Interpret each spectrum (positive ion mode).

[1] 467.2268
95.084 = 128 C7H11+, 97.027 = 111 C5H5O2+, 105.018 = 138 C3H5O4+, 109.100 = 116 C8H13+, 119.083 = 103, 121.101 = 144 C9H13+, 127.034 = 99, 133.101 = 211 C10H13+, 145.101 = 368 C11H13+, 147.115 = 124 C11H15+, 159.115 = 182 C12H15+, 201.163 = 1000 C15H21+, 202.168 = 221, 203.176 = 171
Annotation: Tentative composition C24H35O9+. It comes off at 3.2 min.

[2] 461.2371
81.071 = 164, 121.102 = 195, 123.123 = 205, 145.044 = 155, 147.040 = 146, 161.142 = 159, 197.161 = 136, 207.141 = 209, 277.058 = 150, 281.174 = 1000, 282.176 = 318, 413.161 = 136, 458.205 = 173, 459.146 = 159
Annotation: Tentative composition C22H37O10+. Some main peaks are unassigned, so the spectrum may be mixed. It comes off at 3.4 min.

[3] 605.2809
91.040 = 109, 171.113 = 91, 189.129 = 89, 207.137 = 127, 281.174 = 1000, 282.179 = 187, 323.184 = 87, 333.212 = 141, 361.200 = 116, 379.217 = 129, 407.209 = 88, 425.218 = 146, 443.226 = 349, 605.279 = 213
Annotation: Neutral losses: C6H10O5 to 443.226, C6H12O6 to 425.218, C12H20O10 to 281.174. It comes off at 3.4 min.

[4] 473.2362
93.070 = 243 C7H9+, 119.083 = 126, 121.101 = 918 C9H13+, 122.101 = 126, 127.038 = 230 C6H7O3+, 149.096 = 1000 C10H13O+, 163.094 = 200 C7H15O4+, 167.104 = 448 C10H15O2+, 177.054 = 178 C10H9O3+, 293.130 = 282, 294.138 = 149, 311.147 = 752 C16H23O6+, 312.152 = 252, 455.225 = 131 C23H35O9+ (H2O lost)
Annotation: Tentative composition C23H37O10+. A better scan would help confirm this. It comes off at 3.5 min.

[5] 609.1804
85.032 = 98, 107.084 = 130 C8H11+, 153.021 = 138, 154.021 = 92, 175.039 = 271 C10H7O3+, 177.056 = 150, 207.065 = 1000 C11H11O4+, 269.176 = 240 C15H25O4+, 289.256 = 134, 301.065 = 292, 303.085 = 347 C16H15O6+, 304.093 = 184, 369.119 = 102 C17H21O9+, 607.170 = 92
Annotation: Tentative composition C28H33O15+. It comes off at 3.3 min.

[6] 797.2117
97.027 = 50 C5H5O2+, 103.036 = 61, 127.038 = 265 C6H7O3+, 145.048 = 153 C6H9O4+, 187.064 = 65, 233.118 = 68 C14H17O3+, 271.078 = 77 C12H15O7+, 332.052 = 135, 333.067 = 51, 347.077 = 1000 C17H15O8+, 348.083 = 107, 349.083 = 71, 433.133 = 71 C18H25O12+, 797.205 = 73 C35H41O21+ (precursor)
Annotation: Likely formula C35H40O21 ([M+H]+, ion C35H41O21+). It comes off at 3.3 min.

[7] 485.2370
81.070 = 208 C6H9+, 107.085 = 174 C8H11+, 109.101 = 340 C8H13+, 121.100 = 198 C9H13+, 127.038 = 171 C6H7O3+, 145.049 = 184 C6H9O4+, 145.101 = 238 C11H13+, 159.114 = 217, 163.113 = 166, 177.054 = 168 C10H9O3+, 201.166 = 1000, 217.157 = 198 C15H21O+, 219.172 = 805 C15H23O+, 249.060 = 307 C9H13O8+
Annotation: Tentative composition C24H37O10+. It comes off at 3.2 min.

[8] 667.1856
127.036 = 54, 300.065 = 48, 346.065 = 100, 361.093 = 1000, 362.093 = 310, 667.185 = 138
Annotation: Tentatively COc1cc(-c2cc(=O)c3c(O)c(OC)c(O)c(OC)c3o2)ccc1OC1OC(COC(=O)CC(C)(O)CC(=O)O)C(O)C(O)C1O or a related isomer (C30H34O17, [M+H]+). Class: Flavonoids. It comes off at 3.5 min.
Structure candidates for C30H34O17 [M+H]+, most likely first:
COc1cc(-c2cc(=O)c3c(O)c(OC)c(OC4OC(COC(=O)CC(C)(O)CC(=O)O)C(O)C(O)C4O)c(OC)c3o2)ccc1O, p=0.13
COc1cc(-c2cc(=O)c3c(O)c(OC)c(O)c(OC)c3o2)ccc1OC1OC(COC(=O)CC(C)(O)CC(=O)O)C(O)C(O)C1O, p=0.09
COc1cc(-c2cc(=O)c3c(O)c(OC)c(OC4OC(COC(=O)CC(C)(O)CC(=O)O)C(O)C(O)C4O)cc3o2)cc(OC)c1O (in silico), p=0.07
none of these, p=0.71

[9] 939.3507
111.078 = 132, 121.095 = 230, 149.095 = 197 C10H13O+, 153.014 = 160, 167.111 = 160, 177.054 = 385 C10H9O3+, 195.029 = 171 C9H7O5+, 294.038 = 135, 303.087 = 1000 C16H15O6+, 304.093 = 138, 350.143 = 169, 357.106 = 157, 421.177 = 138 C29H25O3+, 613.222 = 247 C32H37O12+
Annotation: Likely formula C44H58O22 ([M+H]+, ion C44H59O22+). A better scan would help confirm this. It comes off at 3.5 min.

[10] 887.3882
177.056 = 48 C10H9O3+, 273.080 = 52 C8H17O10+, 309.134 = 54 C16H21O6+, 351.135 = 79, 369.154 = 315 C18H25O8+, 370.154 = 59, 455.187 = 1000, 456.192 = 310, 457.199 = 72, 557.209 = 44 C22H37O16+, 883.407 = 43, 884.339 = 49
Annotation: Tentative composition C40H64NaO20+. It comes off at 3.1 min.

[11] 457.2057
105.036 = 69, 127.037 = 117 C6H7O3+, 137.094 = 97 C9H13O+, 146.032 = 77, 165.168 = 80, 177.052 = 71, 185.078 = 77, 187.068 = 69, 191.141 = 1000 C13H19O+, 209.151 = 115 C13H21O2+, 211.169 = 164 C13H23O2+, 219.095 = 84, 253.043 = 69, 457.208 = 71 C22H33O10+ (precursor)
Annotation: Tentative composition C22H33O10+. It comes off at 3.3 min.

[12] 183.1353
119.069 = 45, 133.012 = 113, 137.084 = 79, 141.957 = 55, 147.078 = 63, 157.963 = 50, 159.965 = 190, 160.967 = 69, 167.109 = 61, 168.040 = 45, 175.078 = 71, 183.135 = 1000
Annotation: Tentative composition C9H20NaO2+. This ion alone may not settle the call. It comes off at 3.3 min.

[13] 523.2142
121.100 = 287 C9H13+, 135.113 = 189, 145.047 = 181 C4H10NaO4+, 203.177 = 201, 205.048 = 174, 221.190 = 257 C15H25O+, 275.089 = 358, 289.051 = 461 C9H14NaO9+, 289.256 = 196, 291.270 = 240, 307.261 = 745, 327.288 = 346, 479.225 = 390 C23H36NaO9+ (CO2 lost), 523.208 = 1000 C24H36NaO11+ (precursor)
Annotation: Tentative composition C24H36NaO11+. It comes off at 3.3 min.

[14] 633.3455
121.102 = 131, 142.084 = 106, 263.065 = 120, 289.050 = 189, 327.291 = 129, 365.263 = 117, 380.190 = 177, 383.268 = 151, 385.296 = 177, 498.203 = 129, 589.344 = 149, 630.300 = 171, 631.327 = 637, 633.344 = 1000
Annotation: Low-mass fragments fit 121.102 C9H13+. It comes off at 3.4 min.

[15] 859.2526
127.037 = 51, 145.047 = 43, 233.118 = 43 C14H17O3+, 333.061 = 67 C16H13O8+, 343.044 = 66 C17H11O8+, 361.057 = 92, 391.100 = 1000 C19H19O9+, 392.106 = 117, 697.197 = 147 C31H37O18+, 697.241 = 41, 698.203 = 51
Annotation: Likely formula C37H46O23 ([M+H]+, ion C37H47O23+). It comes off at 3.3 min.

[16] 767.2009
81.030 = 53, 85.028 = 97 C4H5O2+, 127.038 = 330 C6H7O3+, 145.049 = 220 C6H9O4+, 187.059 = 77 C8H11O5+, 271.078 = 187 C12H15O7+, 289.093 = 102 C12H17O8+, 290.088 = 53, 302.031 = 64, 307.099 = 49 C12H19O9+, 317.065 = 1000 C16H13O7+, 318.064 = 117, 323.253 = 56, 433.130 = 92
Annotation: Likely formula C34H38O20 ([M+H]+, ion C34H39O20+). It comes off at 3.3 min.
Structure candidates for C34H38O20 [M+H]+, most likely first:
COc1cc(-c2oc3cc(O)cc(O)c3c(=O)c2OC2OC(COC(=O)CC(C)(O)CC(=O)O)C(O)C(O)C2OC2OC(C)C(=O)C(O)C2O)ccc1O (in silico), p=0.11
none of these, p=0.89

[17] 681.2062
85.029 = 61 C4H5O2+, 131.048 = 87 C9H7O+, 204.063 = 49, 289.056 = 61 C11H13O9+, 299.053 = 47 C16H11O6+, 302.115 = 47, 314.078 = 47, 317.064 = 145 C16H13O7+, 342.074 = 170, 375.105 = 1000 C19H19O8+, 376.106 = 165, 377.115 = 91, 391.116 = 54 C23H19O6+, 681.205 = 199 C31H37O17+ (precursor)
Annotation: Tentative composition C31H37O17+. It comes off at 3.5 min.

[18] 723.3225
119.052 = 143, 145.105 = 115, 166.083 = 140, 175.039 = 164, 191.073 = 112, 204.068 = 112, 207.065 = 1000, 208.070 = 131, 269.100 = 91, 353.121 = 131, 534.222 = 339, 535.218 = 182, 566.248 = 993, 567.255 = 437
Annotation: Unassigned. It comes off at 3.5 min.

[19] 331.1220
98.973 = 75, 99.021 = 46, 148.976 = 46, 156.036 = 117, 202.064 = 51, 204.025 = 55, 206.082 = 48, 213.076 = 48 C11H9N4O+, 250.098 = 370, 279.031 = 55, 281.107 = 55 C12H17N4O2S+ (C4H2 lost), 292.141 = 45, 299.113 = 197, 331.125 = 1000 C16H19N4O2S+ (precursor)
Annotation: Tentative composition C16H19N4O2S+. This ion alone may not settle the call. It comes off at 3.4 min.

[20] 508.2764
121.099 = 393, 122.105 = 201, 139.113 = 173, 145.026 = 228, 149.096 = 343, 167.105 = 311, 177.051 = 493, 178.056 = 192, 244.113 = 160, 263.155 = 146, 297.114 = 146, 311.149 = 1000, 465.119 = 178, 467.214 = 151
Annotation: Low-mass fragments fit 139.113 C9H15O+. It comes off at 3.5 min.

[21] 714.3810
136.075 = 67 C8H10NO+, 169.134 = 355 C9H17N2O+, 197.128 = 316 C10H17N2O2+, 207.066 = 98, 263.138 = 52 C14H19N2O3+, 304.128 = 53, 311.171 = 65, 322.135 = 52, 360.193 = 109, 490.256 = 51, 500.246 = 151, 696.378 = 131, 697.362 = 73, 714.379 = 1000 C35H52N7O9+ (precursor)
Annotation: Likely formula C35H51N7O9 ([M+H]+, ion C35H52N7O9+). Class: Carboxylic acids and derivatives. A better scan would help confirm this. It comes off at 3.6 min.
Structure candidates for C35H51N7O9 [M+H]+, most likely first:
CC(C)C1NC(=O)C2CCCN2C(=O)C(C(C)C)NC(=O)C2CCCN2C(=O)C(C(C)O)NC(=O)CNC(=O)C(Cc2ccc(O)cc2)NC1=O (in silico), p=0.19
none of these, p=0.81

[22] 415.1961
85.028 = 267 C4H5O2+, 105.071 = 138 C8H9+, 119.086 = 743 C9H11+, 120.085 = 162, 121.101 = 1000 C9H13+, 149.097 = 905 C10H13O+, 167.107 = 786 C10H15O2+, 201.072 = 148, 202.084 = 171, 283.156 = 214, 284.151 = 190, 311.148 = 919 C16H23O6+, 312.153 = 157, 313.053 = 143
Annotation: Composition C20H31O9+; not identified further. A better scan would help confirm this. It comes off at 3.1 min.

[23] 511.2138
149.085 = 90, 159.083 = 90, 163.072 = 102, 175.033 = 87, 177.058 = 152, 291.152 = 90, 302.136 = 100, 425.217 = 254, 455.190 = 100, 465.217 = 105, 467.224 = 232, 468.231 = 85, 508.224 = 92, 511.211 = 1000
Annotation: Tentative composition C23H36NaO11+. A better scan would help confirm this. It comes off at 3.5 min.

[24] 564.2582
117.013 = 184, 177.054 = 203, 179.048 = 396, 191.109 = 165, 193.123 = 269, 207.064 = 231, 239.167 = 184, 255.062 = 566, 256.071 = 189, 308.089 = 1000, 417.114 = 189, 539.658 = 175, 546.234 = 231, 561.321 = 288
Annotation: No annotation. It comes off at 3.3 min.

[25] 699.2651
147.044 = 178 C9H7O2+, 149.097 = 178 C10H13O+, 167.107 = 186 C10H15O2+, 207.064 = 1000 C11H11O4+, 225.075 = 151 C11H13O5+, 311.152 = 182, 391.103 = 275 C19H19O9+, 405.109 = 419, 420.673 = 151, 435.131 = 155, 446.195 = 182, 537.206 = 174 C30H33O9+, 680.282 = 151, 697.374 = 198
Annotation: Tentative composition C36H43O14+. A better scan would help confirm this. It comes off at 3.4 min.

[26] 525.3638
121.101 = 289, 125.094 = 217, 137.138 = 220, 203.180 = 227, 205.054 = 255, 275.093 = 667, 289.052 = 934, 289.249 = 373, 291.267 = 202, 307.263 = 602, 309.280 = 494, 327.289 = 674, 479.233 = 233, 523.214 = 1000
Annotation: Tentative composition C26H53O10+. A better scan would help confirm this. It comes off at 3.3 min.

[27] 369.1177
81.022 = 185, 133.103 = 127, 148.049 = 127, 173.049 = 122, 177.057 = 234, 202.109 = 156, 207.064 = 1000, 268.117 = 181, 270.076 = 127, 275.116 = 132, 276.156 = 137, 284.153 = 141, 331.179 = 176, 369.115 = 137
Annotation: Composition C17H21O9+; not identified further. A better scan would help confirm this. Some main peaks are unassigned, so the spectrum may be mixed. It comes off at 3.3 min.

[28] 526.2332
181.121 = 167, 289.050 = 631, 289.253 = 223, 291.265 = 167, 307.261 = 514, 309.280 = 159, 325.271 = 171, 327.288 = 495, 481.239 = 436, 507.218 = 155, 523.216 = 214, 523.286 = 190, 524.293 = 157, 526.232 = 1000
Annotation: Tentative composition C24H38NaO11+. The selected precursor is its M+1 isotope peak. It comes off at 3.4 min.

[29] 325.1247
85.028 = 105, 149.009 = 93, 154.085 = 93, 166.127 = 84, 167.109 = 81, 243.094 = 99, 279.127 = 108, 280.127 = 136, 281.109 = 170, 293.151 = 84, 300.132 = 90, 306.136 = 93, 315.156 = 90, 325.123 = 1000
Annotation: No annotation. It comes off at 3.5 min.

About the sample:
Source: Citrus sinensis
MS platform: maXis 4G
Study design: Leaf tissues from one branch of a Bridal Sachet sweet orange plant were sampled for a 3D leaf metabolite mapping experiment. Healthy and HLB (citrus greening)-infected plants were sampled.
Run details: extract: ethanol (100%); material: leaf
Study: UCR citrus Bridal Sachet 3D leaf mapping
Keywords: citrus, orange, HLB, greening, leaf
